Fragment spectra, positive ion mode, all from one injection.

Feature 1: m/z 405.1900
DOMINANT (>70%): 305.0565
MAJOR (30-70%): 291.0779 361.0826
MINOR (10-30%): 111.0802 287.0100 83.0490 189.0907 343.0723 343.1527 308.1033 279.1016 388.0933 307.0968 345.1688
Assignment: C22H29O7+; most likely C22H28O7 as [M+H]+. No structure assigned. Retention 301 s.

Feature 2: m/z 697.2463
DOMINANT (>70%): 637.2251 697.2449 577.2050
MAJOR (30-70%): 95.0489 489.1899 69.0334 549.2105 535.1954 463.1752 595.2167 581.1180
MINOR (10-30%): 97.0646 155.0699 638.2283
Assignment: Best ion formula, uncertain: C34H42NaO14+. This scan alone may not settle the call. Retention 307 s.
Peak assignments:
- 697.2449 C34H42NaO14+ precursor
- 637.2251 C32H38NaO12+
- 595.2167 C32H35O11+
- 535.1954 C30H31O9+
- 489.1899 C29H29O7+
- 463.1752 C27H27O7+
- 155.0699 C8H11O3+
- 97.0646 C6H9O+
- 95.0489 C6H7O+
- 69.0334 C4H5O+

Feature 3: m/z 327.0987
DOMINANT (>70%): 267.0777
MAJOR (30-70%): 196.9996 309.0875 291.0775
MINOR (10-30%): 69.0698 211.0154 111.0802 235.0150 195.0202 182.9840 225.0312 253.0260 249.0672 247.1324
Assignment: C16H20ClO5+; most likely C16H19ClO5 as [M+H]+. No structure assigned. Retention 307 s.
Peak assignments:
- 309.0875 C16H18ClO4+
- 291.0775 C16H16ClO3+
- 267.0777 C14H16ClO3+
- 253.0260 C12H10ClO4+
- 249.0672 C14H14ClO2+
- 247.1324 C15H19O3+
- 225.0312 C11H10ClO3+
- 211.0154 C10H8ClO3+
- 196.9996 C9H6ClO3+
- 195.0202 C10H8ClO2+
- 182.9840 C8H4ClO3+
- 111.0802 C7H11O+
- 69.0698 C5H9+

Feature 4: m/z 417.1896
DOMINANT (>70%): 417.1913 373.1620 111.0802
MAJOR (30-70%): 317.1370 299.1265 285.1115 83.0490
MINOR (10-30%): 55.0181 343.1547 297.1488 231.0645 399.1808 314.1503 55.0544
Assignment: C23H29O7+; most likely C23H28O7 as [M+H]+. No structure assigned. Retention 310 s.
Peak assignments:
- 417.1913 C23H29O7+ precursor
- 399.1808 C23H27O6+
- 343.1547 C20H23O5+
- 317.1370 C18H21O5+
- 314.1503 C19H22O4+•
- 299.1265 C18H19O4+
- 297.1488 C19H21O3+
- 285.1115 C17H17O4+
- 231.0645 C13H11O4+
- 111.0802 C7H11O+
- 83.0490 C5H7O+
- 55.0544 C4H7+
- 55.0181 C3H3O+

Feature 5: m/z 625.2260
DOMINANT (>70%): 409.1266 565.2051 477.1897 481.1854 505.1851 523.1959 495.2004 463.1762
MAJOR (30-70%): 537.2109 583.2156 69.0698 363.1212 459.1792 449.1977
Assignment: C33H37O12+; most likely C33H36O12 as [M+H]+. No structure assigned. Retention 310 s.
Peak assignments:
- 583.2156 C31H35O11+
- 565.2051 C31H33O10+
- 537.2109 C30H33O9+
- 523.1959 C29H31O9+
- 505.1851 C29H29O8+
- 495.2004 C28H31O8+
- 481.1854 C27H29O8+
- 477.1897 C28H29O7+
- 463.1762 C27H27O7+
- 459.1792 C28H27O6+
- 409.1266 C23H21O7+
- 363.1212 C22H19O5+
- 69.0698 C5H9+

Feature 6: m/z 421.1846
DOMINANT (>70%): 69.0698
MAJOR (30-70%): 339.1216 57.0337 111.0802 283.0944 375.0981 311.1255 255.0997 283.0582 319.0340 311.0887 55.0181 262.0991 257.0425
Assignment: The ion is C22H29O8+. Retention 312 s.

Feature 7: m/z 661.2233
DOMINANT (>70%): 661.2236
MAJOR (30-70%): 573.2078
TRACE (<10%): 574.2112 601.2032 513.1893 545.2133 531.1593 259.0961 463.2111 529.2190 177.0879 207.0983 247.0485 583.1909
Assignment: Likely CC(=O)OC1(C)C(=O)C2=COC3(C=C2C(=C2C(=O)C(C)(OC(C)=O)C(=O)C4=COC5(CCCC(C)O5)CC42)C1=O)CCCC(C)O3 (C34H38O12, [M+Na]+). Retention 313 s.
Peak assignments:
- 661.2236 C34H38NaO12+ precursor
- 601.2032 C32H34NaO10+
- 583.1909 C32H32NaO9+
- 573.2078 C31H34NaO9+
- 545.2133 C30H34NaO8+
- 531.1593 C28H28NaO9+
- 463.2111 C28H31O6+
- 259.0961 C15H15O4+
- 207.0983 C10H16NaO3+
- 177.0879 C9H14NaO2+
Candidates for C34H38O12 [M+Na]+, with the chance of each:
- 0.76 CC(=O)OC1(C)C(=O)C2=COC3(C=C2C(=C2C(=O)C(C)(OC(C)=O)C(=O)C4=COC5(CCCC(C)O5)CC42)C1=O)CCCC(C)O3
- 0.24 other

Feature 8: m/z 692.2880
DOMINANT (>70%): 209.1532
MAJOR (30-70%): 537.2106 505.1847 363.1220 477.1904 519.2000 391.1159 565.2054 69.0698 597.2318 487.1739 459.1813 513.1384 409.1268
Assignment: C34H46NO14+; most likely C34H42O14 as [M+NH4]+. No structure assigned. This ion alone may not settle the call. Retention 314 s.
Peak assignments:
- 597.2318 C32H37O11+
- 565.2054 C31H33O10+
- 409.1268 C23H21O7+
- 363.1220 C22H19O5+
- 209.1532 C13H21O2+
- 69.0698 C5H9+

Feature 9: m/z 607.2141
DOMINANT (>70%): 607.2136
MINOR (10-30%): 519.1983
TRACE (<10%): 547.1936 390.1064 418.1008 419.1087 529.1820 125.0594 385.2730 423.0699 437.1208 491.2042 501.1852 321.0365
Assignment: C31H36NaO11+; most likely C31H36O11 as [M+Na]+. No structure assigned. Retention 317 s.
Peak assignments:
- 607.2136 C31H36NaO11+ precursor
- 547.1936 C29H32NaO9+
- 529.1820 C29H30NaO8+
- 501.1852 C28H30NaO7+
- 423.0699 C22H15O9+
- 419.1087 C22H20NaO7+
- 418.1008 C22H19NaO7+•
- 390.1064 C21H19NaO6+•
- 321.0365 C16H10NaO6+
- 125.0594 C7H9O2+

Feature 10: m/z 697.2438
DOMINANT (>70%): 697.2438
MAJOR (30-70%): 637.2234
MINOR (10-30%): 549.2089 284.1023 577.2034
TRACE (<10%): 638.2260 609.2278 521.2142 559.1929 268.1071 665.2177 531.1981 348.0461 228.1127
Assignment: C34H42NaO14+; most likely C34H42O14 as [M+Na]+. No structure assigned. Retention 317 s.
Peak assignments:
- 697.2438 C34H42NaO14+ precursor
- 665.2177 C33H38NaO13+
- 637.2234 C32H38NaO12+
- 609.2278 C31H38NaO11+
- 521.2142 C28H34NaO8+
- 284.1023 C15H17NaO4+•
- 268.1071 C15H17NaO3+•
- 228.1127 C13H17NaO2+•

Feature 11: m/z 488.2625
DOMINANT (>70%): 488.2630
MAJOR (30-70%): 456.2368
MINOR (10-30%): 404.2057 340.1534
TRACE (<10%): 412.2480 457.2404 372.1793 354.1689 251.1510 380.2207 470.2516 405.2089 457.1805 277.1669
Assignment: Precursor loses CH4O to 456.2368. Formula candidates: C27H38NO7+, score 0.88. The first would be C27H37NO7 as [M+H]+. If C27H38NO7+: fragments: 470.2516 C27H36NO6+, 456.2368 C26H34NO6+, 412.2480 C25H34NO4+, 404.2057 C22H30NO6+, 380.2207 C24H30NO3+, 372.1793 C21H26NO5+, 354.1689 C21H24NO4+, 340.1534 C20H22NO4+. Retention 322 s.

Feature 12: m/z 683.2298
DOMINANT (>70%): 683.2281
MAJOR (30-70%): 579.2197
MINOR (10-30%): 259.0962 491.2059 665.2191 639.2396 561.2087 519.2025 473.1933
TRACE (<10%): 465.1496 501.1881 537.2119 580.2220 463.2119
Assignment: Best ion formula, uncertain: C33H40NaO14+. Retention 325 s.
Peak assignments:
- 683.2281 C33H40NaO14+ precursor
- 665.2191 C33H38NaO13+
- 639.2396 C32H40NaO12+
- 491.2059 C29H31O7+
- 465.1496 C24H26NaO8+
- 463.2119 C28H31O6+
- 259.0962 C15H15O4+

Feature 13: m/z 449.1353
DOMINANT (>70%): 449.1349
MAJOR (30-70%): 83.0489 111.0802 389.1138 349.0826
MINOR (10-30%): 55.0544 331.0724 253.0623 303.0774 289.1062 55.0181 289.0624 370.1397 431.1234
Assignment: Precursor loses C2H4O2 to 389.1138, C6H10O4 to 303.0774. By mass alone: 111.0802 C7H11O+, 83.0489 C5H7O+, 55.0544 C4H7+, 55.0181 C3H3O+. Formula candidates: C23H26ClO7+, score 0.30. Retention 328 s.

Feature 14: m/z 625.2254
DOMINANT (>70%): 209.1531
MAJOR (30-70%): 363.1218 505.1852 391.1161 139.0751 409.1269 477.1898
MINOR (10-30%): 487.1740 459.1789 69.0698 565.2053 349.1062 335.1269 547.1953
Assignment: C33H37O12+; most likely C33H36O12 as [M+H]+. No structure assigned. Retention 330 s.
Peak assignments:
- 565.2053 C31H33O10+
- 547.1953 C31H31O9+
- 505.1852 C29H29O8+
- 487.1740 C29H27O7+
- 477.1898 C28H29O7+
- 459.1789 C28H27O6+
- 409.1269 C23H21O7+
- 391.1161 C23H19O6+
- 363.1218 C22H19O5+
- 349.1062 C21H17O5+
- 335.1269 C21H19O4+
- 209.1531 C13H21O2+
- 139.0751 C8H11O2+
- 69.0698 C5H9+

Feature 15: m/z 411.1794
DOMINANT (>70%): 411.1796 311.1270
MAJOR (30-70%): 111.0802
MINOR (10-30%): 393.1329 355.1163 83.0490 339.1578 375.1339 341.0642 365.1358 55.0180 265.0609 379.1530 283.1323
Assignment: Best ion formula, uncertain: C24H27O6+. Retention 330 s.
Peak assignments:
- 411.1796 C24H27O6+ precursor
- 379.1530 C23H23O5+
- 355.1163 C20H19O6+
- 339.1578 C21H23O4+
- 311.1270 C19H19O4+
- 283.1323 C18H19O3+
- 111.0802 C7H11O+
- 83.0490 C5H7O+
- 55.0180 C3H3O+

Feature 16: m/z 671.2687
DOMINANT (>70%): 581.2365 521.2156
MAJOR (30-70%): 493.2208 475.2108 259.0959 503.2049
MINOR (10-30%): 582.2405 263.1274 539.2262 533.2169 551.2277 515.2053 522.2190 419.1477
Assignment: C35H43O13+; most likely C35H42O13 as [M+H]+. No structure assigned. Retention 330 s.
Peak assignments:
- 581.2365 C32H37O10+
- 551.2277 C31H35O9+
- 539.2262 C30H35O9+
- 533.2169 C31H33O8+
- 521.2156 C30H33O8+
- 503.2049 C30H31O7+
- 493.2208 C29H33O7+
- 475.2108 C29H31O6+
- 419.1477 C25H23O6+
- 263.1274 C15H19O4+
- 259.0959 C15H15O4+

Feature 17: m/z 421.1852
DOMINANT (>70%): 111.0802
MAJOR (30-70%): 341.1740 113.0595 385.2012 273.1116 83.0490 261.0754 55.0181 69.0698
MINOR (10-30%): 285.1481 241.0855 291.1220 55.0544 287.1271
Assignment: C22H29O8+; most likely C22H28O8 as [M+H]+. No structure assigned. Retention 331 s.
Peak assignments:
- 341.1740 C21H25O4+
- 291.1220 C16H19O5+
- 287.1271 C17H19O4+
- 285.1481 C18H21O3+
- 273.1116 C16H17O4+
- 261.0754 C14H13O5+
- 241.0855 C15H13O3+
- 113.0595 C6H9O2+
- 111.0802 C7H11O+
- 83.0490 C5H7O+
- 69.0698 C5H9+
- 55.0544 C4H7+
- 55.0181 C3H3O+

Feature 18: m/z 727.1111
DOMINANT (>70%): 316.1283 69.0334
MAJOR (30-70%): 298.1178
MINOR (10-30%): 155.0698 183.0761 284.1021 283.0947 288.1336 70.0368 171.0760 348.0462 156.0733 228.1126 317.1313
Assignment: By mass alone: 171.0760 C7H11N2O3+, 155.0698 C8H11O3+, 69.0334 C4H5O+. Retention 331 s.

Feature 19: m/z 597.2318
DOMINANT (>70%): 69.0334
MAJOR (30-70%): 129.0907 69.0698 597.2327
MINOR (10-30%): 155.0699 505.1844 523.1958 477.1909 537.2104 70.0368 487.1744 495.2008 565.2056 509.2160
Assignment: Best ion formula, uncertain: C32H37O11+. Retention 332 s.
Peak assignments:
- 597.2327 C32H37O11+ precursor
- 565.2056 C31H33O10+
- 537.2104 C30H33O9+
- 523.1958 C29H31O9+
- 509.2160 C29H33O8+
- 505.1844 C29H29O8+
- 495.2008 C28H31O8+
- 487.1744 C29H27O7+
- 477.1909 C28H29O7+
- 155.0699 C8H11O3+
- 129.0907 C7H13O2+
- 69.0698 C5H9+
- 69.0334 C4H5O+

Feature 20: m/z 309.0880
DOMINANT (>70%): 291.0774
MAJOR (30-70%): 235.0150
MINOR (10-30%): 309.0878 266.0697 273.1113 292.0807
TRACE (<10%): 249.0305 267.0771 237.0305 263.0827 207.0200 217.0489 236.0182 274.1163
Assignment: C16H18ClO4+; most likely C16H17ClO4 as [M+H]+. No structure assigned. Retention 332 s.
Peak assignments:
- 309.0878 C16H18ClO4+ precursor
- 291.0774 C16H16ClO3+
- 273.1113 C16H17O4+
- 267.0771 C14H16ClO3+
- 266.0697 C14H15ClO3+•
- 263.0827 C15H16ClO2+
- 249.0305 C13H10ClO3+
- 237.0305 C12H10ClO3+
- 235.0150 C12H8ClO3+
- 207.0200 C11H8ClO2+

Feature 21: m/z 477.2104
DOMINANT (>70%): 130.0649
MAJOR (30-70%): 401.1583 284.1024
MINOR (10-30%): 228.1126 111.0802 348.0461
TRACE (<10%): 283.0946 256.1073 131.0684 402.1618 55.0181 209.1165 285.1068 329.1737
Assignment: Best ion formula, uncertain: C25H33O9+. This ion alone may not settle the call. Retention 337 s.

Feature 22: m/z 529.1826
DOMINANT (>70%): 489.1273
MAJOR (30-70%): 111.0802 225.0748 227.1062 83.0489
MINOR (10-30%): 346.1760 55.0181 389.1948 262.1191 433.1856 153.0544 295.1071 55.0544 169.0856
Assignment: By mass alone: 153.0544 C8H9O3+, 111.0802 C7H11O+, 83.0489 C5H7O+, 55.0544 C4H7+, 55.0181 C3H3O+. Retention 339 s.

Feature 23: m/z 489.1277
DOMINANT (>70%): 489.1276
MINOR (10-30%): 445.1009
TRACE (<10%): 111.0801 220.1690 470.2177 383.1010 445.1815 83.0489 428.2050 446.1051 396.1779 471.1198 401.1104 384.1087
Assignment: C23H27ClNaO8+; most likely C23H27ClO8 as [M+Na]+. No structure assigned. This ion alone may not settle the call. Retention 340 s.
Peak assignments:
- 489.1276 C23H27ClNaO8+ precursor
- 445.1009 C21H23ClNaO7+
- 401.1104 C20H23ClNaO5+
- 384.1087 C20H22ClNaO4+•
- 383.1010 C20H21ClNaO4+
- 111.0801 C7H11O+
- 83.0489 C5H7O+

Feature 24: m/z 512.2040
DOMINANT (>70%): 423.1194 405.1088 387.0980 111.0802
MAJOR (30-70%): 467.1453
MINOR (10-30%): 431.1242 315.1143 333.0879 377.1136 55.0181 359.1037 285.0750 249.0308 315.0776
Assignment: Precursor loses C2H7N to 467.1453. By mass alone: 111.0802 C7H11O+, 55.0181 C3H3O+. Retention 341 s.

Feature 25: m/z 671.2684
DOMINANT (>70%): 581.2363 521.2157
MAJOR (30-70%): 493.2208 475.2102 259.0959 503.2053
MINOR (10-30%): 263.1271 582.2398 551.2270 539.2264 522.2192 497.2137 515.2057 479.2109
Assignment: C35H43O13+; most likely C35H42O13 as [M+H]+. No structure assigned. Retention 342 s.
Peak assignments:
- 581.2363 C32H37O10+
- 551.2270 C31H35O9+
- 539.2264 C30H35O9+
- 521.2157 C30H33O8+
- 503.2053 C30H31O7+
- 497.2137 C28H33O8+
- 493.2208 C29H33O7+
- 479.2109 C21H35O12+
- 475.2102 C29H31O6+
- 263.1271 C15H19O4+
- 259.0959 C15H15O4+

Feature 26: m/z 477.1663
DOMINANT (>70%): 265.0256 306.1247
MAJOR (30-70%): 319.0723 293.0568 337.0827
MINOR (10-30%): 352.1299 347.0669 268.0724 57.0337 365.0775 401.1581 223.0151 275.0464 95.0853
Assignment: By mass alone: 95.0853 C7H11+, 57.0337 C3H5O+. Formula candidates: C24H30O8P+, score 0.30. Retention 343 s.

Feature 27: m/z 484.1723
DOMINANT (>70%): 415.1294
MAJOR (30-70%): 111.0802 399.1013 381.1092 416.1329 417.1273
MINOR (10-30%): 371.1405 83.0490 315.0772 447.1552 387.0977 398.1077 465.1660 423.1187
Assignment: Best ion formula, uncertain: C23H31ClNO8+. This ion alone may not settle the call. Retention 348 s.

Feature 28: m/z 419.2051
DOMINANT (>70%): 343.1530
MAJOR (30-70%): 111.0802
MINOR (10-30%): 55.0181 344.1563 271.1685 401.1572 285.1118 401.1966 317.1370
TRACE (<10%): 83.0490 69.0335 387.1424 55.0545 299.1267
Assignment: C23H31O7+; most likely C23H30O7 as [M+H]+. No structure assigned. Retention 351 s.
Peak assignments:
- 401.1966 C23H29O6+
- 343.1530 C20H23O5+
- 317.1370 C18H21O5+
- 299.1267 C18H19O4+
- 285.1118 C17H17O4+
- 271.1685 C18H23O2+
- 111.0802 C7H11O+
- 83.0490 C5H7O+
- 69.0335 C4H5O+
- 55.0545 C4H7+
- 55.0181 C3H3O+

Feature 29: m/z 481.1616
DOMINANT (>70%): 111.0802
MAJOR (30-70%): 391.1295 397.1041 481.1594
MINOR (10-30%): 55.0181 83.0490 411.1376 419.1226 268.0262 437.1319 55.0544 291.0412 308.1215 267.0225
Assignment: Best ion formula, uncertain: C24H30ClO8+. This scan alone may not settle the call. Retention 351 s.
Peak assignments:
- 481.1594 C24H30ClO8+ precursor
- 397.1041 C19H22ClO7+
- 391.1295 C21H24ClO5+
- 291.0412 C15H12ClO4+
- 111.0802 C7H11O+
- 83.0490 C5H7O+
- 55.0544 C4H7+
- 55.0181 C3H3O+

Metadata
Sample origin: Alternaria
Mass spectrometer: Q Exactive
Time: 3 weeks
Method: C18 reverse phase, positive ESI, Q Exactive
Extract: ethyl acetate
Material: fungal culture extract
Project: Chemical and Genetic Fungal Diversity
MassIVE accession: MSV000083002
